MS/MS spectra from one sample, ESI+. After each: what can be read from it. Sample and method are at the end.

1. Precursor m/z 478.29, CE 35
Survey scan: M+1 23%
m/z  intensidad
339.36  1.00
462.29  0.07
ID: Ion formula probably C23H45NO7P+. A better scan would help confirm this. Retention 4766 s.

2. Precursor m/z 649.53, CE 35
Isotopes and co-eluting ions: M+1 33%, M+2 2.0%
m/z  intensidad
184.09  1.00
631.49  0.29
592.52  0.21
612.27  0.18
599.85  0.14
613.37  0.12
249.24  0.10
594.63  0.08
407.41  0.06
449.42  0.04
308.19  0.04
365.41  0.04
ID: Probably SM 30:0;O2, C35H73N2O6P, as [M+H]+. A better scan would help confirm this. Confidence 0.70. Retention 4772 s.

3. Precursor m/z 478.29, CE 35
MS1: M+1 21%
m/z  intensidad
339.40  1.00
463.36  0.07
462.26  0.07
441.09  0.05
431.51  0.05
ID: Ion formula probably C23H45NO7P+. A better scan would help confirm this. Retention 4762 s.

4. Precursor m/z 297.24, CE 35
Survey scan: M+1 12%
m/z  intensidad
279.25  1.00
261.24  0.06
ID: Ion formula probably C18H33O3+. A better scan would help confirm this. Retention 4746 s.

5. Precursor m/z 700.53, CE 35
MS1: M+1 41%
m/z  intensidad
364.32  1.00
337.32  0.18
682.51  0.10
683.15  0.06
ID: Ion formula probably C39H75NO7P+. Another ion of the same compound would help confirm this. Confidence 0.61. Retention 4771 s.

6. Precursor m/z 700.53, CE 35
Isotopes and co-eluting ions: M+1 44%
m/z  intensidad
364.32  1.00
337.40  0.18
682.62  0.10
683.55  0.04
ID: Ion formula probably C39H75NO7P+. Confidence 0.55. Retention 4767 s.

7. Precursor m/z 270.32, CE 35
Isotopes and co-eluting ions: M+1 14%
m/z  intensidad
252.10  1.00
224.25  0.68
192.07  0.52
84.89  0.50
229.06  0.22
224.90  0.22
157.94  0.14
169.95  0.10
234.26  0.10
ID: Ion formula probably C18H40N+. Retention 4751 s.

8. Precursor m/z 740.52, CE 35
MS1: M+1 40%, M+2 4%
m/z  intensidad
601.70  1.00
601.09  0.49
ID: Ion formula probably C41H75NO8P+. A better scan would help confirm this. Retention 4774 s.

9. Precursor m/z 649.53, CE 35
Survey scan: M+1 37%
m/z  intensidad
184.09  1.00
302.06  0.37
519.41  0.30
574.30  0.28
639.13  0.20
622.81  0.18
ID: Probably SM 30:0;O2, C35H73N2O6P, as [M+H]+. A better scan would help confirm this. Confidence 0.70. Retention 4774 s.

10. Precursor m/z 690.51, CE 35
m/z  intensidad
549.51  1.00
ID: C37H73NO8P+; most likely C37H72NO8P as [M+H]+. No structure assigned. Confidence 0.71. The spectrum may be mixed. Retention 4753 s.

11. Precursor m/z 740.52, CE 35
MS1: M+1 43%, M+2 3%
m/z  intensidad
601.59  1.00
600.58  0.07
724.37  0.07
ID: Ion formula probably C41H75NO8P+. A better scan would help confirm this. Retention 4776 s.

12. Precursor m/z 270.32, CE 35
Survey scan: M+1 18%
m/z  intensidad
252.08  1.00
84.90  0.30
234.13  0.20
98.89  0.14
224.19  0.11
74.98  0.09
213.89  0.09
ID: Ion formula probably C18H40N+. Retention 4747 s.

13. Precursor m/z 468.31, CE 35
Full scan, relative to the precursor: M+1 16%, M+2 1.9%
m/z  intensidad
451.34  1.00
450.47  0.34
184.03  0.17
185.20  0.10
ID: Ion formula probably C22H47NO7P+. A better scan would help confirm this. Retention 4793 s.

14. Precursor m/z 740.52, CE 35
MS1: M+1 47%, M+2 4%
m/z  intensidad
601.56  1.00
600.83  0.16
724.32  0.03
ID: Ion formula probably C41H75NO8P+. A better scan would help confirm this. Retention 4777 s.

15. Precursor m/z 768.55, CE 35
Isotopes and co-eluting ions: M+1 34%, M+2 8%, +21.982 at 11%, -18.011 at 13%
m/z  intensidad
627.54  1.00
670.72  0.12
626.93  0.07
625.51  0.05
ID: Ion formula probably C43H79NO8P+. Confidence 0.75. Retention 4764 s.

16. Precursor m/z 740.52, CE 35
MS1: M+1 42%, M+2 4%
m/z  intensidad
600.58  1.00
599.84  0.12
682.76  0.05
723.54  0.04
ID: Ion formula probably C41H75NO8P+. A better scan would help confirm this. Retention 4772 s.

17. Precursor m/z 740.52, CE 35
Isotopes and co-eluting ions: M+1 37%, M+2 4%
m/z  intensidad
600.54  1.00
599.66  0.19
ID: Ion formula probably C41H75NO8P+. A better scan would help confirm this. Retention 4770 s.

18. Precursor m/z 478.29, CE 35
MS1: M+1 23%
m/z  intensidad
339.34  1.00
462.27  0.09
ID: Ion formula probably C23H45NO7P+. A better scan would help confirm this. Retention 4764 s.

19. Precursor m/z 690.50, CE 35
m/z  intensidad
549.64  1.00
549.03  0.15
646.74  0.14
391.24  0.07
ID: Likely inorganic or metal-containing ion. Confidence 0.65. The spectrum may be mixed. Retention 4778 s.

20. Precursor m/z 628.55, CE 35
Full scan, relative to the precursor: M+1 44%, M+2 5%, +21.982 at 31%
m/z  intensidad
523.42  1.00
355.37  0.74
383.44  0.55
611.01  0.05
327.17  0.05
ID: Ion formula probably C37H74NO6+. A better scan would help confirm this. Retention 4774 s.

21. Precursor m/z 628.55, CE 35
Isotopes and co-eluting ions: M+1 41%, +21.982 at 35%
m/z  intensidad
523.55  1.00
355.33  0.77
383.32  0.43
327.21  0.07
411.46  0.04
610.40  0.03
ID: C37H74NO6+; most likely C37H70O6 as [M+NH4]+. No structure assigned. Retention 4772 s.

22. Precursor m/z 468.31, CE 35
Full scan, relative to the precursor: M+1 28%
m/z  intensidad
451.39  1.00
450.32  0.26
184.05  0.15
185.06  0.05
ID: Ion formula probably C22H47NO7P+. A better scan would help confirm this. Retention 4789 s.

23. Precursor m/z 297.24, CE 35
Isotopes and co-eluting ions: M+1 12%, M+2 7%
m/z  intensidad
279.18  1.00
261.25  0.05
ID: Ion formula probably C18H33O3+. A better scan would help confirm this. Retention 4750 s.

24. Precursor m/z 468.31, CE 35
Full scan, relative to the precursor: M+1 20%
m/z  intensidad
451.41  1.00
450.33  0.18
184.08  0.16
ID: Ion formula probably C22H47NO7P+. A better scan would help confirm this. Retention 4791 s.

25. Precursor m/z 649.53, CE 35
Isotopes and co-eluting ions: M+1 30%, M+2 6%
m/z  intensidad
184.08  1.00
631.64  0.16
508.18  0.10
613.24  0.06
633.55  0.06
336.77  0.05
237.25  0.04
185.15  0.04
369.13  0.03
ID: Ion formula probably C35H74N2O6P+. Retention 4776 s.

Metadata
Listed for the study as a whole: food metagenome, blank sample
Instrument: LTQ-FT (Thermo Fisher Scientific)
Run details: organism: food metagenome; food: Cheeses (processed)
Title: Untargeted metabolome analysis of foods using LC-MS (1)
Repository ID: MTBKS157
